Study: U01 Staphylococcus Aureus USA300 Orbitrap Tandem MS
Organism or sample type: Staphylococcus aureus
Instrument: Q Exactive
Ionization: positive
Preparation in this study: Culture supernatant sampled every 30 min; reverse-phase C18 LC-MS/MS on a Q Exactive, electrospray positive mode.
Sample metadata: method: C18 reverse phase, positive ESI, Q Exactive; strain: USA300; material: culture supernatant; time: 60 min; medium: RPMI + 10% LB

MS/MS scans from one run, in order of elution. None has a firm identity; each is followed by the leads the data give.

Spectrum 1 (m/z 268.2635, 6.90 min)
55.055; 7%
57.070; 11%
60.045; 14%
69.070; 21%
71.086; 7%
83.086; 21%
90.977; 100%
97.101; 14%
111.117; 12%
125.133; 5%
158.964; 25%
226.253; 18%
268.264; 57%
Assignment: Ion formula probably C17H34NO+.

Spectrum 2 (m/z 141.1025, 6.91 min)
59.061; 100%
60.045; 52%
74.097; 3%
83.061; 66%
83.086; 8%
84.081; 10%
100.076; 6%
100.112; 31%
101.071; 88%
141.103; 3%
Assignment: Likely formula C7H12N2O ([M+H]+, ion C7H13N2O+).
Peak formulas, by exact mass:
m/z 59.061 C2H7N2+ (C5H6O lost)
m/z 60.045 C2H6NO+ (C5H7N lost)
m/z 83.061 C4H7N2+ (C3H6O lost)
m/z 83.086 C6H11+ (CH2N2O lost)
m/z 84.081 C5H10N+ (C2H3NO lost)
m/z 100.076 C5H10NO+ (C2H3N lost)
m/z 101.071 C4H9N2O+ (C3H4 lost)
m/z 141.103 C7H13N2O+ precursor

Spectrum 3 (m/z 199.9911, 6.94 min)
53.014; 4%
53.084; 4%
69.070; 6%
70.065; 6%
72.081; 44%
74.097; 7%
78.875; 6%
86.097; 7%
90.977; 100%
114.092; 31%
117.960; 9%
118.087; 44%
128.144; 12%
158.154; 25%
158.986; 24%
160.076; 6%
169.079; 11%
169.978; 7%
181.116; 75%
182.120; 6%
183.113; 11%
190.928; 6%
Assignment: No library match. No confident formula.

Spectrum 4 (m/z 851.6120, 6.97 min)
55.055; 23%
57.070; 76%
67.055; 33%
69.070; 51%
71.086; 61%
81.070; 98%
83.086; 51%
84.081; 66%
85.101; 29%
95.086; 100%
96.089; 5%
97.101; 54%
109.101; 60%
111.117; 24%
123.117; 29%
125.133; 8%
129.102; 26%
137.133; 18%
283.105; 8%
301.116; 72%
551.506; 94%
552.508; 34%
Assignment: Ion formula probably C44H88N2O11P+.
Ranked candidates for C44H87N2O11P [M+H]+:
CCCCCCCCCCCCCCCCC(=O)OCC(COP(=O)(O)OCC(O)COC(=O)C(N)CCCCN)OC(=O)CCCCCCCCCCCCCC 0.19
CCC(C)CCCCCCCCCCCCC(=O)OCC(COP(=O)(O)OCC(O)COC(=O)C(N)CCCCN)OC(=O)CCCCCCCCCCC(C)CC 0.09
CCCCCCCCCCCCCCCCC(=O)OC(COC(=O)CCCCCCCCCCCCCC)COP(=O)(O)OCC(O)COC(=O)C(N)CCCCN (in silico) 0.04
CCCCCCCCCCCCCCCC(=O)OCC(COP(=O)(O)OCC(O)COC(=O)C(N)CCCCN)OC(=O)CCCCCCCCCCCCCCC 0.04
something else 0.64
Peak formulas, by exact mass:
m/z 55.055 C4H7+
m/z 57.070 C4H9+
m/z 67.055 C5H7+
m/z 69.070 C5H9+
m/z 71.086 C5H11+
m/z 81.070 C6H9+
m/z 83.086 C6H11+
m/z 84.081 C5H10N+
m/z 85.101 C6H13+
m/z 95.086 C7H11+
m/z 97.101 C7H13+
m/z 109.101 C8H13+
m/z 111.117 C8H15+
m/z 123.117 C9H15+
m/z 125.133 C9H17+
m/z 129.102 C6H13N2O+
m/z 137.133 C10H17+
m/z 283.105 C9H20N2O6P+
m/z 301.116 C9H22N2O7P+
m/z 551.506 C35H67O4+

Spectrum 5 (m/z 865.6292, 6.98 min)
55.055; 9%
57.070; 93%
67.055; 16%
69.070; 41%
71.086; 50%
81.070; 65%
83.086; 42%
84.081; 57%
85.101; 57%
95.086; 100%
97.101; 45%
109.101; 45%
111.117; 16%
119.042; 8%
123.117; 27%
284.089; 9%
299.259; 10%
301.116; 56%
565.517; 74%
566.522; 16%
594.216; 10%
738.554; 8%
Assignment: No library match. No confident formula. By mass alone: 123.117 C9H15+, 111.117 C8H15+, 109.101 C8H13+, 97.101 C7H13+, 95.086 C7H11+, 85.101 C6H13+, 84.081 C5H10N+, 83.086 C6H11+, 81.070 C6H9+, 71.086 C5H11+, 69.070 C5H9+, 67.055 C5H7+, 57.070 C4H9+, 55.055 C4H7+. Often a marker: 84.081 (lysine or pipecolate immonium); isomers are possible.

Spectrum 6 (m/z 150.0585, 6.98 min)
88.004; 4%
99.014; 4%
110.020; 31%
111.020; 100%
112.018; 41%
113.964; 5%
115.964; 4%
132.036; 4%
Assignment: Ion formula probably C5H12NO2S+. This spectrum alone may not be enough to confirm it. Some main peaks are unassigned, so the spectrum may be mixed.

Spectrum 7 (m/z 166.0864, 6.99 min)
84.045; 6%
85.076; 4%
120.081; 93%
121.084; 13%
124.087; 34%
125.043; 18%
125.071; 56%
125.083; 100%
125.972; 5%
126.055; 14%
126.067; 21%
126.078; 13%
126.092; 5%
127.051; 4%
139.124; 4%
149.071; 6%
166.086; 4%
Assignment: Likely formula C9H11NO2 ([M+H]+, ion C9H12NO2+).

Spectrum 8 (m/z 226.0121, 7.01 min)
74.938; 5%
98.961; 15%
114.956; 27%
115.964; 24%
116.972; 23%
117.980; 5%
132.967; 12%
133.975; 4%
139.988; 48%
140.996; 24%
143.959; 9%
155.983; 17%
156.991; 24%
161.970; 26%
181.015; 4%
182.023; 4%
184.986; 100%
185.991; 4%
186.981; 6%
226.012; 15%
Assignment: Reads as inorganic or metal-containing ion.

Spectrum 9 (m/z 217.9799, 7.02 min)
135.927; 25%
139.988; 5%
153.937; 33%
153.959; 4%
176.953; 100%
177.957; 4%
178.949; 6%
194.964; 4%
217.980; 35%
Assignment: Reads as inorganic or metal-containing ion.

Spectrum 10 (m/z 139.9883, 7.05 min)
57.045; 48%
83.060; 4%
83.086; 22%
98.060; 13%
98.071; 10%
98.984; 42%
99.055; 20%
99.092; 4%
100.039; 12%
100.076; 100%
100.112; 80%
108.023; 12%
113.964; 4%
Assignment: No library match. No confident formula.

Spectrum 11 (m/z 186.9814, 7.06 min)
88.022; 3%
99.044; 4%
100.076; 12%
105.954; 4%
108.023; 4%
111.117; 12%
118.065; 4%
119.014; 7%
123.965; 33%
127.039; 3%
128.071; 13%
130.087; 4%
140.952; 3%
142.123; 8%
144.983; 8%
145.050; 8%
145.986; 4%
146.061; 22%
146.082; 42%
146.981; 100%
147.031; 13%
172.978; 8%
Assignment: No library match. No confident formula.

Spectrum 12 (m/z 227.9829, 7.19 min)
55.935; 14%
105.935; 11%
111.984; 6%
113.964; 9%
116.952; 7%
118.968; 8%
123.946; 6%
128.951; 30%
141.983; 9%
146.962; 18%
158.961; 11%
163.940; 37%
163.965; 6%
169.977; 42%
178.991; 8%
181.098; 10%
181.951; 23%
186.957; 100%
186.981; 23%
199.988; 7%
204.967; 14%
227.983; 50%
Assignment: Reads as inorganic or metal-containing ion.

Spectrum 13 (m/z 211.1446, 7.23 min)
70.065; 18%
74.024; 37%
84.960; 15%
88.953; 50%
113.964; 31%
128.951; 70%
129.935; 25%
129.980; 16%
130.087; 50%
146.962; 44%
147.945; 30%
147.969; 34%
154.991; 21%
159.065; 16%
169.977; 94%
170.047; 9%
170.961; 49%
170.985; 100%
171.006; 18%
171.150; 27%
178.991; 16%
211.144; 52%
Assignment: Ion formula probably C11H19N2O2+. This spectrum alone may not be enough to confirm it. Some main peaks are unassigned, so the spectrum may be mixed.

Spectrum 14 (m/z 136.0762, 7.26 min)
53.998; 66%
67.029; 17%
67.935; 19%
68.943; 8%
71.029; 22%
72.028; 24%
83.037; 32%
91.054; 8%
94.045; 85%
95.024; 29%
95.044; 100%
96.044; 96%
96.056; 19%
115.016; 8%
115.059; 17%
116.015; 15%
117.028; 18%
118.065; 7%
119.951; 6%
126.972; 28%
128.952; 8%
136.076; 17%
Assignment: Composition C8H10NO+; not identified further. Some main peaks are unassigned, so the spectrum may be mixed.

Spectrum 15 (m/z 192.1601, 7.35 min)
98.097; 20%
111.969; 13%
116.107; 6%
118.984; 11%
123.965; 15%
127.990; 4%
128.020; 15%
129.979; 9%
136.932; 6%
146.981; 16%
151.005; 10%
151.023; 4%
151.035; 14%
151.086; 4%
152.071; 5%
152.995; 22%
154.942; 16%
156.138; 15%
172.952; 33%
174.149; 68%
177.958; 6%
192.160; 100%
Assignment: Likely formula C9H21NO3 ([M+H]+, ion C9H22NO3+).

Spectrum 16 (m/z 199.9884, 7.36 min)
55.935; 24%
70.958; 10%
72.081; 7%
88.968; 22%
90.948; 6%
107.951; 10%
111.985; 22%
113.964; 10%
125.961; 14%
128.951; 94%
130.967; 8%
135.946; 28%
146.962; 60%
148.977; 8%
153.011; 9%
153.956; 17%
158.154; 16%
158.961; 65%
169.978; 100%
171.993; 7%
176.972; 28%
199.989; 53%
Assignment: Reads as inorganic or metal-containing ion.

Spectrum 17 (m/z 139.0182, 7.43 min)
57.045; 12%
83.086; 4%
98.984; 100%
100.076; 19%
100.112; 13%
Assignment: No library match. No confident formula. By mass alone: 57.045 C2H5N2+.

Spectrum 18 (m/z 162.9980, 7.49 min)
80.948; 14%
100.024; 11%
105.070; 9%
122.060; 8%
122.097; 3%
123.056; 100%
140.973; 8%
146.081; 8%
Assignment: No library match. No confident formula.

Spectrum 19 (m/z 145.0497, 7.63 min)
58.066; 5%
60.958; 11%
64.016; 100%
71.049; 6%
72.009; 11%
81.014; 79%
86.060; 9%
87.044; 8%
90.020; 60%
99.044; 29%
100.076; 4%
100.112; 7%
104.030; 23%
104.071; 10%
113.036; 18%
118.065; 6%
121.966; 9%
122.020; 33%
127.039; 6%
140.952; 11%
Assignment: Composition C6H9O4+; not identified further. Some main peaks are unassigned, so the spectrum may be mixed.

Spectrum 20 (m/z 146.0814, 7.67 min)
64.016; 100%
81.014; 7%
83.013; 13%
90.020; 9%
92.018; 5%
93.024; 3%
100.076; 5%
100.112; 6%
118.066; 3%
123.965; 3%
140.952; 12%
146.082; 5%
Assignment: Ion formula probably C6H12NO3+.
Peak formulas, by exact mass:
m/z 83.013 C4H3O2+ (C2H9NO lost)
m/z 90.020 C2H4NO3+ (C4H8 lost)
m/z 100.076 C5H10NO+ (CH2O2 lost)
m/z 146.082 C6H12NO3+ precursor

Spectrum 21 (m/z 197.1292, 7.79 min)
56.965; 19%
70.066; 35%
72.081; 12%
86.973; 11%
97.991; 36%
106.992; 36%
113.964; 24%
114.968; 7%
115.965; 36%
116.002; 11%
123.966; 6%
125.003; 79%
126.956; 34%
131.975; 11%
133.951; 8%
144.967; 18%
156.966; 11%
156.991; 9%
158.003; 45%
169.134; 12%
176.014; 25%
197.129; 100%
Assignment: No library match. No confident formula. Mass differences fit CO to 169.134. By mass alone: 169.134 C9H17N2O+, 72.081 C4H10N+, 70.066 C4H8N+. Often a marker: 70.066 (proline immonium); isomers are possible.

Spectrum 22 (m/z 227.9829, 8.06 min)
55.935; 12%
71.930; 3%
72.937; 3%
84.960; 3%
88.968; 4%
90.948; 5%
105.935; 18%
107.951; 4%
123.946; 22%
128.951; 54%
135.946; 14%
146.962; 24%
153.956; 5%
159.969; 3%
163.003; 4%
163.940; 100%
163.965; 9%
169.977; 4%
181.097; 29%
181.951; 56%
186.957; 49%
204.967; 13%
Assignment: Reads as inorganic or metal-containing ion.
